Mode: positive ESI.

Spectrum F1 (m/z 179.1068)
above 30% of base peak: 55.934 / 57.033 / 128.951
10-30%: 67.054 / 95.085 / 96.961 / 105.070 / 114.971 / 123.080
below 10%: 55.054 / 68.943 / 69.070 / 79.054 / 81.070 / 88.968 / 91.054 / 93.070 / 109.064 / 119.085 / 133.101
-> The ion is C11H15O2+. Much of the strong signal is not assigned to this ion. tR 5.1 min.

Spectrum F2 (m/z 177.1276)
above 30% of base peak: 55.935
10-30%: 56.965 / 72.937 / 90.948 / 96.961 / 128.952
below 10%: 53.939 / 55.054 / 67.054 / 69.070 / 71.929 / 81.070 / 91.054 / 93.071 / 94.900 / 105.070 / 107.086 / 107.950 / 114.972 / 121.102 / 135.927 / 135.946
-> Ion formula probably C12H17O+. Much of the strong signal is not assigned to this ion. tR 5.1 min.

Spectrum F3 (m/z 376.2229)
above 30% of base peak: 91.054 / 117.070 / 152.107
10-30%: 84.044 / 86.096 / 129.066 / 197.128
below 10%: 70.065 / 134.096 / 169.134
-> Ion formula probably C20H30N3O4+. Another ion of the same compound would help confirm this. tR 5.3 min.
Peak formulas, by exact mass: 70.065 C4H8N+; 84.044 C4H6NO+; 86.096 C5H12N+; 91.054 C7H7+; 117.070 C9H9+; 129.066 C5H9N2O2+; 134.096 C9H12N+; 152.107 C9H14NO+; 169.134 C9H17N2O+; 197.128 C10H17N2O2+

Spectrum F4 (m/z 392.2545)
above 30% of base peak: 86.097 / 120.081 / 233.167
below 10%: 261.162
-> Tentatively Leu-Leu-Phe, CC(C)CC(N)C(=O)NC(CC(C)C)C(=O)NC(Cc1ccccc1)C(=O)O or a related isomer (C21H33N3O4, [M+H]+). Class: Polypeptides. A better scan would help confirm this. tR 5.3 min.
Peak formulas, by exact mass: 86.097 C5H12N+; 120.081 C8H10N+
Ranked candidates for C21H33N3O4 [M+H]+: Leu-Leu-Phe, CC(C)CC(N)C(=O)NC(CC(C)C)C(=O)NC(Cc1ccccc1)C(=O)O, p=0.19; Ile-Leu-Phe, CCC(C)C(N)C(=O)NC(CC(C)C)C(=O)NC(Cc1ccccc1)C(=O)O, p=0.05; Leu-Ile-Phe, CCC(C)C(NC(=O)C(N)CC(C)C)C(=O)NC(Cc1ccccc1)C(=O)O, p=0.04; Ile-Ile-Phe, CCC(C)C(N)C(=O)NC(C(=O)NC(Cc1ccccc1)C(=O)O)C(C)CC, p=0.03; other, p=0.69

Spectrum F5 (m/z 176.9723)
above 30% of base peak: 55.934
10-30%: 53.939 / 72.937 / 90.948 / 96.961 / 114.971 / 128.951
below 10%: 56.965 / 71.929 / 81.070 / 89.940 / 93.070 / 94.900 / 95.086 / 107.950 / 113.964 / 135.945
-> Reads as inorganic or metal-containing ion. tR 5.4 min.

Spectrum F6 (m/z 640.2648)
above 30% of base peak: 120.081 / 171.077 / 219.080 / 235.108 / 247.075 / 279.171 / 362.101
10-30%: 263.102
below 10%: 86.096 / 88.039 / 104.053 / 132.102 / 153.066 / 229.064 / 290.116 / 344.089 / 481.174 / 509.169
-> Tentatively CSCCC(NC(=O)C(CC(=O)O)NC(=O)C(Cc1ccccc1)NC(=O)C(N)CC(=O)O)C(=O)NC(CC(C)C)C(=O)O or a related isomer (C28H41N5O10S, [M+H]+). Class: Polypeptides. tR 5.0 min.
Peak formulas, by exact mass: 86.096 C5H12N+; 88.039 C3H6NO2+; 104.053 C4H10NS+; 120.081 C8H10N+; 132.102 C6H14NO2+; 153.066 C7H9N2O2+; 171.077 C7H11N2O3+; 235.108 C12H15N2O3+; 263.102 C13H15N2O4+; 279.171 C15H23N2O3+; 362.101 C13H20N3O7S+; 481.174 C21H29N4O7S+; 509.169 C22H29N4O8S+

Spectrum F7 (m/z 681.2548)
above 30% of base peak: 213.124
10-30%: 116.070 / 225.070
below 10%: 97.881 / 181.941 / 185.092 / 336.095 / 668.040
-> Small ions: 116.070 C5H10NO2+. Tentative formulas, best first: C24H45N2O20+ (78% of fragment height). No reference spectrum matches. tR 5.3 min.

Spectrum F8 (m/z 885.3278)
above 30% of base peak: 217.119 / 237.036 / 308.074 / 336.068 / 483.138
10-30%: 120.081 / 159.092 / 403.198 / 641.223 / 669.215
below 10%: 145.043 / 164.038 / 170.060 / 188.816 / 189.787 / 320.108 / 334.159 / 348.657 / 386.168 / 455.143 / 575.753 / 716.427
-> Small ions: 159.092 C10H11N2+, 120.081 C8H10N+. Formula: undetermined. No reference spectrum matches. tR 5.1 min.

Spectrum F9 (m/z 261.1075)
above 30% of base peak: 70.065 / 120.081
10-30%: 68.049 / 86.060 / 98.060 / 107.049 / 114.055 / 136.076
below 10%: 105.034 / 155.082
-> Tentative formulas, best first: C10H17N2O6+ (96% of fragment height). If right, neutral C10H16N2O6, [M+H]+. If C10H17N2O6+: fragments: 155.082 C7H11N2O2+, 136.076 C8H10NO+, 120.081 C8H10N+, 114.055 C5H8NO2+, 107.049 C7H7O+, 105.034 C7H5O+, 98.060 C5H8NO+, 86.060 C4H8NO+, 70.065 C4H8N+, 68.049 C4H6N+. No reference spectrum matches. tR 5.0 min.

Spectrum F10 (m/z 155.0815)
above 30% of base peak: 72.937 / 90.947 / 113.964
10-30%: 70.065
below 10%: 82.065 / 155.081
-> Ion formula probably C7H11N2O2+. Much of the strong signal is not assigned to this ion. tR 5.1 min.

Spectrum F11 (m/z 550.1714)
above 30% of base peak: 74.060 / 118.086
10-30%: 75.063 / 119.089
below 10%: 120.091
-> Small ions: 118.086 C5H12NO2+, 74.060 C3H8NO+. Tentative formulas, best first: C29H28NO10+ (60% of fragment height). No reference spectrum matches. tR 5.2 min.

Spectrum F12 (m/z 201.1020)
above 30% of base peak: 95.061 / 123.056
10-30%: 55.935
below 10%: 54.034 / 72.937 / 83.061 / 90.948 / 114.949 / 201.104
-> Ion formula probably C12H13N2O+. This spectrum alone may not be enough to confirm it. tR 5.3 min.
Peak formulas, by exact mass: 54.034 C3H4N+; 83.061 C4H7N2+; 95.061 C5H7N2+; 123.056 C6H7N2O+ loss of C6H6; 201.104 C12H13N2O+ precursor
Ranked candidates for C12H12N2O [M+H]+: 3-benzyl-5-methyl-1H-pyrazin-2-one, Cc1c[nH]c(=O)c(Cc2ccccc2)n1, p=0.10; Cc1cnc(Cc2ccccc2)c(=O)[nH]1 (in silico), p=0.04; other, p=0.86

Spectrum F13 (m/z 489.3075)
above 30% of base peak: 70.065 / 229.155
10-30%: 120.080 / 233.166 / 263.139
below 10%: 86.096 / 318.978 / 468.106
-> Likely formula C26H40N4O5 ([M+H]+, ion C26H41N4O5+). Class: Polypeptides. tR 5.3 min.
Peak formulas, by exact mass: 70.065 C4H8N+; 86.096 C5H12N+; 120.080 C8H10N+; 229.155 C11H21N2O3+; 263.139 C14H19N2O3+

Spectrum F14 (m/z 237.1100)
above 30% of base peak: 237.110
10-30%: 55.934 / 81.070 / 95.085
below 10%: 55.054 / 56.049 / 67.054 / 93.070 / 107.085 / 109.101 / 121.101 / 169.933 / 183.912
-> Small ions: 121.101 C9H13+, 109.101 C8H13+, 95.085 C7H11+, 93.070 C7H9+, 81.070 C6H9+, 67.054 C5H7+, 56.049 C3H6N+, 55.054 C4H7+. Formula: undetermined. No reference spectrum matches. tR 5.1 min.

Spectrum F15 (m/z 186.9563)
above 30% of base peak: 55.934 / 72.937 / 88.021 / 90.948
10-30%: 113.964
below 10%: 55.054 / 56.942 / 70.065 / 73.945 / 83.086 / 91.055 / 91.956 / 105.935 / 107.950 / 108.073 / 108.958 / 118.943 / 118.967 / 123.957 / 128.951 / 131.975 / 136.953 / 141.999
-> Reads as inorganic or metal-containing ion. tR 5.3 min.

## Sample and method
Source: Amycolatopsis japonicum
Instrument: Orbitrap ID-X
Preparation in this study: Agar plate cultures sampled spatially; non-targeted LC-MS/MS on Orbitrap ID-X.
This injection: setting: agar plate
Project: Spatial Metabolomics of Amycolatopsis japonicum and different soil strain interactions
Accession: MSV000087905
